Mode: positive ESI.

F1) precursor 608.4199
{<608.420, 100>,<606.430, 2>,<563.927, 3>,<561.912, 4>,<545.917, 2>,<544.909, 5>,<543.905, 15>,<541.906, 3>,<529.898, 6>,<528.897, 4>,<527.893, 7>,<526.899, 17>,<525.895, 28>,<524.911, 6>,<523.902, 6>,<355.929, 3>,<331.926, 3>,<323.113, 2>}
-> Tentative composition C36H60NNaO3P+. Another ion of the same compound would help confirm this. RT 11.3 min.

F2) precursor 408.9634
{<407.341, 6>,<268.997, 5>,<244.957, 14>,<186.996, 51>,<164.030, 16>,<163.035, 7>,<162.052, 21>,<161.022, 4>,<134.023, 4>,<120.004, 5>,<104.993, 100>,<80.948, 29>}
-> Likely salt cluster ion: C8H12O8ClNa6+. RT 12.8 min.

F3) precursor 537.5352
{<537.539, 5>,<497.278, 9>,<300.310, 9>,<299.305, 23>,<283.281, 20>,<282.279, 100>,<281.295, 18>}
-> [M+H]+ of C34H68N2O2; a weak lead is N-[2-(hexadecanoylamino)ethyl]hexadecanamide, CCCCCCCCCCCCCCCC(=O)NCCNC(=O)CCCCCCCCCCCCCCC or something close to it. Class: Fatty Acyls. This scan alone may not settle the call. RT 10.7 min.
Chance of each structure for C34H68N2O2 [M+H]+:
- N-[2-(hexadecanoylamino)ethyl]hexadecanamide, CCCCCCCCCCCCCCCC(=O)NCCNC(=O)CCCCCCCCCCCCCCC: 0.60
- none of these: 0.40
Assigned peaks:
- 281.295 C18H37N2+
- 282.279 C18H36NO+
- 299.305 C18H39N2O+
- 537.539 C34H69N2O2+ precursor

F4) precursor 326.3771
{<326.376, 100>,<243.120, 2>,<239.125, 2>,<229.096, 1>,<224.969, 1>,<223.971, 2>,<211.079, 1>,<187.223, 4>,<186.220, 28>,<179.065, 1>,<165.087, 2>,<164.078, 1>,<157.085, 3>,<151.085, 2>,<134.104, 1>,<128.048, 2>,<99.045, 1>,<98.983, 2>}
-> The ion is C22H48N+. This scan alone may not settle the call. RT 11.7 min.

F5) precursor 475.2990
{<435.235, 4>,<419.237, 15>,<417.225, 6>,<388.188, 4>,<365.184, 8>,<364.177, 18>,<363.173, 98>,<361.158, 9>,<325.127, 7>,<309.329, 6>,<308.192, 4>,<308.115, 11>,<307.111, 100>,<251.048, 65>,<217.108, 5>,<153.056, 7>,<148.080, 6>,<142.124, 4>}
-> Tentative composition C28H44O4P+. This scan alone may not settle the call. RT 9.7 min.

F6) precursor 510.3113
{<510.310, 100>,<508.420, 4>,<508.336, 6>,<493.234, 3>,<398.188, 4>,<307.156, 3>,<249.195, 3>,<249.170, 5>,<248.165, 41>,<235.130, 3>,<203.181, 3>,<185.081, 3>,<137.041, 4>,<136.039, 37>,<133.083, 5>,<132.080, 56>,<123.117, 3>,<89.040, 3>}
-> C33H40N3O2+; most likely C33H39N3O2 as [M+H]+. No structure assigned. This scan alone may not settle the call. RT 11.5 min.
Chance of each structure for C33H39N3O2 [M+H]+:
- Cyasorb, CCCCCCCCOc1ccc(-c2nc(-c3ccc(C)cc3C)nc(-c3ccc(C)cc3C)n2)c(O)c1: 0.30
- Cc1ccc(-c2nc(-c3ccc(C)cc3C)nc(-c3ccc(OCCCCCC(C)C)cc3O)n2)c(C)c1: 0.06
- CCCCCCCCOc1ccc(-c2nc(-c3ccc(C)c(C)c3)nc(-c3ccc(C)c(C)c3)n2)c(O)c1: 0.05
- none of these: 0.59
Assigned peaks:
- 123.117 C9H15+
- 132.080 C9H10N+
- 136.039 C7H6NO2+
- 248.165 C15H22NO2+
- 249.195 C15H25N2O+
- 510.310 C33H40N3O2+ precursor

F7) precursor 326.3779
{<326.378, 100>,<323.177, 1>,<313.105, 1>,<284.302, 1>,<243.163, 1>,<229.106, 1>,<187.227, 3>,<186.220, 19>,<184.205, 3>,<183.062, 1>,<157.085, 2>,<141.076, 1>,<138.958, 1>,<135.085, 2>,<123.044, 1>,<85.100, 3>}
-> Likely Didecyl-dimethylammonium, CCCCCCCCCC[N+](C)(C)CCCCCCCCCC or a close isomer (C22H48N, [M]+). Class: Organonitrogen compounds. RT 12.3 min.
Chance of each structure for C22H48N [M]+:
- Didecyl-dimethylammonium, CCCCCCCCCC[N+](C)(C)CCCCCCCCCC: 0.33
- none of these: 0.67
Assigned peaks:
- 85.100 C6H13+
- 184.205 C12H26N+
- 186.220 C12H28N+
- 326.378 C22H48N+ precursor

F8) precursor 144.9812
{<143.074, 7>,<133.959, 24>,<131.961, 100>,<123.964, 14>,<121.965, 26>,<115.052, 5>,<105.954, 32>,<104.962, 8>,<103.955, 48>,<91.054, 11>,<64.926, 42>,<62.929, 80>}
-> Reads as inorganic or metal-containing ion. RT 11.2 min.

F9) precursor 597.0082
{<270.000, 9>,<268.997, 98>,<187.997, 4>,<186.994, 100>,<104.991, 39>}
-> Likely salt cluster ion: C14H21O14Na8+. RT 12.7 min.

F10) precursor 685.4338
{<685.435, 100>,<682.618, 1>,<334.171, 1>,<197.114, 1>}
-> The ion is C42H63NaO4P+. Another ion of the same compound would help confirm this. RT 12.1 min.

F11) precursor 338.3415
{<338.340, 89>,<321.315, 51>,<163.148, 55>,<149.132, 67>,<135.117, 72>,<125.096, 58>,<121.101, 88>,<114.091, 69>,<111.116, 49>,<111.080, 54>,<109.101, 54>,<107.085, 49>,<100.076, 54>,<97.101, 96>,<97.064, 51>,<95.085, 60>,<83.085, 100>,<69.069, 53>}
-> C22H44NO+; most likely C22H43NO as [M+H]+. No structure assigned. Class: Fatty Acyls. RT 10.0 min.
Assigned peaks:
- 69.069 C5H9+
- 83.085 C6H11+
- 95.085 C7H11+
- 97.064 C6H9O+
- 97.101 C7H13+
- 100.076 C5H10NO+
- 107.085 C8H11+
- 109.101 C8H13+
- 111.080 C7H11O+
- 111.116 C8H15+
- 114.091 C6H12NO+
- 121.101 C9H13+
- 125.096 C8H13O+
- 135.117 C10H15+
- 149.132 C11H17+
- 163.148 C12H19+
- 321.315 C22H41O+ loss of NH3
- 338.340 C22H44NO+ precursor

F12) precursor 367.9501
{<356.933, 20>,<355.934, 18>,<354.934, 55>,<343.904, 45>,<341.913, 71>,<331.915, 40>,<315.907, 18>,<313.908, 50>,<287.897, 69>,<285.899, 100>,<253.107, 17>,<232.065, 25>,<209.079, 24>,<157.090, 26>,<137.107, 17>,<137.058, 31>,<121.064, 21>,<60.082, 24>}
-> Reads as inorganic or metal-containing ion. This scan alone may not settle the call. RT 11.6 min.

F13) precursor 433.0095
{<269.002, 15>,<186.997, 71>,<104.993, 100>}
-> Formula candidates: C19H8F3N2O5S+ (100% of fragment height). RT 12.7 min.

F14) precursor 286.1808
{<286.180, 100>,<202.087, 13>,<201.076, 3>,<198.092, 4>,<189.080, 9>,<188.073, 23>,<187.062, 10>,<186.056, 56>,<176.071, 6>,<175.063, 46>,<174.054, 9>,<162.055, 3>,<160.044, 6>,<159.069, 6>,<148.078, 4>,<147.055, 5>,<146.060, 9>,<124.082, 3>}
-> Tentative composition C18H24NO2+. This scan alone may not settle the call. RT 10.7 min.

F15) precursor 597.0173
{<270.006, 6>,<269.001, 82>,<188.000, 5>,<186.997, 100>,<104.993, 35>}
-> Likely salt cluster ion: C14H21O14Na8+. RT 12.7 min.

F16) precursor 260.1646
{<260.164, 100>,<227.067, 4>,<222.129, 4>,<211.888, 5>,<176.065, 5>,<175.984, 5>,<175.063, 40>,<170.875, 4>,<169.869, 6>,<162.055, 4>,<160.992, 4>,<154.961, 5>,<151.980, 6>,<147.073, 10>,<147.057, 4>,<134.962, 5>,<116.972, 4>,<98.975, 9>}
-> Likely 2-heptyl-3-hydroxy-4(1H)-Quinolone, CCCCCCCc1nc2ccccc2c(O)c1O or a close isomer (C16H21NO2, [M+H]+). RT 13.2 min.

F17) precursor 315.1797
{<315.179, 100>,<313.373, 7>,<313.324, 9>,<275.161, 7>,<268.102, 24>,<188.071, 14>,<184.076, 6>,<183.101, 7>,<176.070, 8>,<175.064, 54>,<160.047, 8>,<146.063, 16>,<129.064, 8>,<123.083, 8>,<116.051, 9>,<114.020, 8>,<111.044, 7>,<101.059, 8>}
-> Fragments with one fitting formula: 101.059 C5H9O2+. RT 10.5 min.

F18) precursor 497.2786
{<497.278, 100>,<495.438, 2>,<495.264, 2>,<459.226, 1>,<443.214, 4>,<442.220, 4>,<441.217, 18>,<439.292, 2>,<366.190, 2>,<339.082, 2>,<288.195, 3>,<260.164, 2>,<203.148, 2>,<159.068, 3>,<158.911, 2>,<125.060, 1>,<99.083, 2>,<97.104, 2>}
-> [M+H]+ of C24H40N4O5S; best candidate, uncertain: Cc1c(C)c(S(=O)(=O)NC(N)=NCCCC(N)C(=O)OC(C)(C)C)c(C)c2c1OC(C)(C)CC2. This scan alone may not settle the call. RT 10.1 min.
Chance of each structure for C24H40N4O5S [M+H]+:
- Cc1c(C)c(S(=O)(=O)NC(N)=NCCCC(N)C(=O)OC(C)(C)C)c(C)c2c1OC(C)(C)CC2: 0.64
- none of these: 0.36
Assigned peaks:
- 125.060 C7H9O2+
- 159.068 C10H9NO+•
- 260.164 C16H22NO2+
- 288.195 C18H26NO2+
- 439.292 C22H39N4O5+ loss of C2H2S
- 441.217 C20H33N4O5S+ loss of C4H8
- 497.278 C24H41N4O5S+ precursor

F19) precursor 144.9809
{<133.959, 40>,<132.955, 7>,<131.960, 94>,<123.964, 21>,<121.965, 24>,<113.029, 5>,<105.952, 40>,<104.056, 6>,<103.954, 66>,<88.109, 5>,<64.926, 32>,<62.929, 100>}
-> Reads as inorganic or metal-containing ion. RT 11.8 min.

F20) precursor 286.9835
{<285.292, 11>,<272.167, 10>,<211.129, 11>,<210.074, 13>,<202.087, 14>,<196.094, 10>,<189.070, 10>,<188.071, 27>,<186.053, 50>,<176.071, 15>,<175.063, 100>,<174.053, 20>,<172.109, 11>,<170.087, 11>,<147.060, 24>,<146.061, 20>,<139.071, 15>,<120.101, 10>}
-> Not annotated. RT 11.7 min.

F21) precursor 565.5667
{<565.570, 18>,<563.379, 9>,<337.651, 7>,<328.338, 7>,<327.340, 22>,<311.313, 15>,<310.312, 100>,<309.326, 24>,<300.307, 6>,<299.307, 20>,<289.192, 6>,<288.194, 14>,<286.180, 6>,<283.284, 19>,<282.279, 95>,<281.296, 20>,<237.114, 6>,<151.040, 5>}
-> Tentative composition C36H73N2O2+. This scan alone may not settle the call. RT 10.6 min.

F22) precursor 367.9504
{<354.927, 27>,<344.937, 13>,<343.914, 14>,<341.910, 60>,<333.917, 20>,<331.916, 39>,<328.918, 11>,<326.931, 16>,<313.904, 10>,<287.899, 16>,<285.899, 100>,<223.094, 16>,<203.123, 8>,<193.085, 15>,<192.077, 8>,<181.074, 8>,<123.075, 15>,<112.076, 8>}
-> Reads as inorganic or metal-containing ion. RT 11.1 min.

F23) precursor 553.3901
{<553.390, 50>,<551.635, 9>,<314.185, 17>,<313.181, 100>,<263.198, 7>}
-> C30H58NaO5S+; most likely C30H58O5S as [M+Na]+. No structure assigned. RT 10.8 min.
Chance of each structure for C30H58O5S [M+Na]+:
- Didodecyl 3,3'-sulphinylbispropionate, CCCCCCCCCCCCOC(=O)CC[S+]([O-])CCC(=O)OCCCCCCCCCCCC: 0.37
- none of these: 0.63
Assigned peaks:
- 263.198 C15H28NaO2+
- 313.181 C15H30NaO3S+
- 553.390 C30H58NaO5S+ precursor

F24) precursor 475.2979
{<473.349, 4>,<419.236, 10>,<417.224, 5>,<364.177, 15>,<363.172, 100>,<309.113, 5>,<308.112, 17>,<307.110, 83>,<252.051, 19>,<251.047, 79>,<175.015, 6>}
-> C28H44O4P+; most likely C28H43O4P as [M+H]+. No structure assigned. Class: Organic phosphoric acids and derivatives. RT 10.4 min.
Chance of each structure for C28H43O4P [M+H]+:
- bis(2,4-ditert-butylphenyl) hydrogen phosphate, CC(C)(C)c1ccc(OP(=O)(O)Oc2ccc(C(C)(C)C)cc2C(C)(C)C)c(C(C)(C)C)c1: 0.30
- bis(2,6-ditert-butylphenyl) hydrogen phosphate, CC(C)(C)c1cccc(C(C)(C)C)c1OP(=O)(O)Oc1c(C(C)(C)C)cccc1C(C)(C)C: 0.07
- CC(C)(C)CC(C)(C)c1ccc(OP(=O)(O)Oc2ccc(C(C)(C)CC(C)(C)C)cc2)cc1: 0.04
- bis(3,5-ditert-butylphenyl) hydrogen phosphate, CC(C)(C)c1cc(OP(=O)(O)Oc2cc(C(C)(C)C)cc(C(C)(C)C)c2)cc(C(C)(C)C)c1: 0.03
- none of these: 0.56
Assigned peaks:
- 175.015 C6H8O4P+
- 251.047 C12H12O4P+
- 363.172 C20H28O4P+
- 419.236 C24H36O4P+ loss of C4H8

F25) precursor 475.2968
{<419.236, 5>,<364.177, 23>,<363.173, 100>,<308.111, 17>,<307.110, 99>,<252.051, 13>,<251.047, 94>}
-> [M+H]+ of C28H43O4P; best candidate, uncertain: bis(2,4-ditert-butylphenyl) hydrogen phosphate, CC(C)(C)c1ccc(OP(=O)(O)Oc2ccc(C(C)(C)C)cc2C(C)(C)C)c(C(C)(C)C)c1. This scan alone may not settle the call. RT 10.1 min.
Chance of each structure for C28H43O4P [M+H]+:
- bis(2,4-ditert-butylphenyl) hydrogen phosphate, CC(C)(C)c1ccc(OP(=O)(O)Oc2ccc(C(C)(C)C)cc2C(C)(C)C)c(C(C)(C)C)c1: 0.64
- none of these: 0.36
Assigned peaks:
- 251.047 C12H12O4P+
- 363.173 C20H28O4P+

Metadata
Sample origin: Pseudomonas aeruginosa
Instrument: impact
This injection: setting: static 24-well plate, 37 C; strain: PAO1; time: 72 h; medium: LB
Study: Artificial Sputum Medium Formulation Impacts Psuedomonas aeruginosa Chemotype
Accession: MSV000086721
